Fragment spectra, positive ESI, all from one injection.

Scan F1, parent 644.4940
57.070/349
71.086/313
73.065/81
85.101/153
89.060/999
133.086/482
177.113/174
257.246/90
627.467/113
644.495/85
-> Tentatively CCCCCCCCCCCCOCCOCCOCCOCCOCCOCCOCCOCCOCCOCCO or a related isomer (C32H66O11, [M+NH4]+). Class: Organooxygen compounds. (p = 0.53). Retention 8.1 min.
Assigned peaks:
  57.070 = C4H9+
  71.086 = C5H11+
  73.065 = C4H9O+
  85.101 = C6H13+
  89.060 = C4H9O2+
  133.086 = C6H13O3+
  177.113 = C8H17O4+
  627.467 = C32H67O11+ loss of NH3
  644.495 = C32H70NO11+ precursor
Chance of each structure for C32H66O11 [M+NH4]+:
  CCCCCCCCCCCCOCCOCCOCCOCCOCCOCCOCCOCCOCCOCCO 0.53
  something else 0.47

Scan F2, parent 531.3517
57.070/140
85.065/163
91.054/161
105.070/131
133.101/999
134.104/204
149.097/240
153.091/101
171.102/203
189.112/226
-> Fragments with one fitting formula: 171.102 C9H15O3+, 149.097 C10H13O+, 133.101 C10H13+, 105.070 C8H9+, 91.054 C7H7+, 85.065 C5H9O+, 57.070 C4H9+. Often a marker: 91.054 (benzyl or tropylium); isomers are possible. Ranked ion formulas (unconfirmed): C28H51O9+ 0.34; C32H51O4S+ 0.13. Retention 8.0 min.

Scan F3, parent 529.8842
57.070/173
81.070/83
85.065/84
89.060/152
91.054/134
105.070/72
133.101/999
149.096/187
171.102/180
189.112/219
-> Fragments with one fitting formula: 171.102 C9H15O3+, 149.096 C10H13O+, 133.101 C10H13+, 105.070 C8H9+, 91.054 C7H7+, 89.060 C4H9O2+, 81.070 C6H9+, 57.070 C4H9+. Often a marker: 89.060 (polyethylene glycol unit); isomers are possible. Retention 8.0 min.

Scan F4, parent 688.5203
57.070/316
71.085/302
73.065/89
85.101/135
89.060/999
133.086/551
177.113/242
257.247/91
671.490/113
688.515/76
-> Tentatively CCCCCCCCCCCCOCCOCCOCCOCCOCCOCCOCCOCCOCCOCCOCCO or a related isomer (C34H70O12, [M+NH4]+). Class: Organooxygen compounds. (p = 0.56). Retention 8.1 min.
Assigned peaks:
  57.070 = C4H9+
  71.085 = C5H11+
  73.065 = C4H9O+
  85.101 = C6H13+
  89.060 = C4H9O2+
  133.086 = C6H13O3+
  177.113 = C8H17O4+
  257.247 = C16H33O2+
  688.515 = C34H74NO12+ precursor
Chance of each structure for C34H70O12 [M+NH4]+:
  CCCCCCCCCCCCOCCOCCOCCOCCOCCOCCOCCOCCOCCOCCOCCO 0.56
  something else 0.44

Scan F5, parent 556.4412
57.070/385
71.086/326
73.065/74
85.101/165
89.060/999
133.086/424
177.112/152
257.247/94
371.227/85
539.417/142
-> Likely Octaethylene glycol monododecyl ether, CCCCCCCCCCCCOCCOCCOCCOCCOCCOCCOCCOCCO or a close isomer (C28H58O9, [M+NH4]+). Class: Organooxygen compounds. (p = 0.73). Retention 8.1 min.
Assigned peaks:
  57.070 = C4H9+
  71.086 = C5H11+
  73.065 = C4H9O+
  85.101 = C6H13+
  89.060 = C4H9O2+
  133.086 = C6H13O3+
  177.112 = C8H17O4+
  257.247 = C16H33O2+
  371.227 = C16H35O9+
  539.417 = C28H59O9+ loss of NH3
Chance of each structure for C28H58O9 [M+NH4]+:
  Octaethylene glycol monododecyl ether, CCCCCCCCCCCCOCCOCCOCCOCCOCCOCCOCCOCCO 0.73
  something else 0.27

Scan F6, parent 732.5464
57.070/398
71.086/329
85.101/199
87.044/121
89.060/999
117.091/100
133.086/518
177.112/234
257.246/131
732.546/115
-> C36H78NO13+; most likely C36H74O13 as [M+NH4]+. No structure assigned. Class: Organooxygen compounds. (p = 0.89). Retention 8.1 min.
Assigned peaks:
  57.070 = C4H9+
  71.086 = C5H11+
  85.101 = C6H13+
  87.044 = C4H7O2+
  89.060 = C4H9O2+
  117.091 = C6H13O2+
  133.086 = C6H13O3+
  177.112 = C8H17O4+
  257.246 = C16H33O2+
  732.546 = C36H78NO13+ precursor
Chance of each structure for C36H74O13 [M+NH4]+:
  CCCCCCCCCCCCOCCOCCOCCOCCOCCOCCOCCOCCOCCOCCOCCOCCO 0.46
  something else 0.54

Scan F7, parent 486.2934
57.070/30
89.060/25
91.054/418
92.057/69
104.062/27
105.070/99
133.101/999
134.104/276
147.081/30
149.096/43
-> Fragments with one fitting formula: 133.101 C10H13+, 105.070 C8H9+, 91.054 C7H7+. Often a marker: 91.054 (benzyl or tropylium); isomers are possible. Retention 8.1 min.

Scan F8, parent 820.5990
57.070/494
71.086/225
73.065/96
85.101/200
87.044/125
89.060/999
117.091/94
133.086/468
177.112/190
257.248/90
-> C40H86NO15+; most likely C40H82O15 as [M+NH4]+. No structure assigned. (p = 0.86). Retention 8.0 min.
Assigned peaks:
  57.070 = C4H9+
  71.086 = C5H11+
  73.065 = C4H9O+
  85.101 = C6H13+
  87.044 = C4H7O2+
  89.060 = C4H9O2+
  117.091 = C6H13O2+
  133.086 = C6H13O3+
  177.112 = C8H17O4+
  257.248 = C16H33O2+
Chance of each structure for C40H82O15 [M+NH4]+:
  CCCCCCCCCCCCOCCOCCOCCOCCOCCOCCOCCOCCOCCOCCOCCOCCOCCOCCO 0.30
  something else 0.70

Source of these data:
Source: Mus musculus
Instrument: Q Exactive
Run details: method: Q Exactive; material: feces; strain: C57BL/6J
Study: Hyperglycemic Gut Antibiotic Resilience
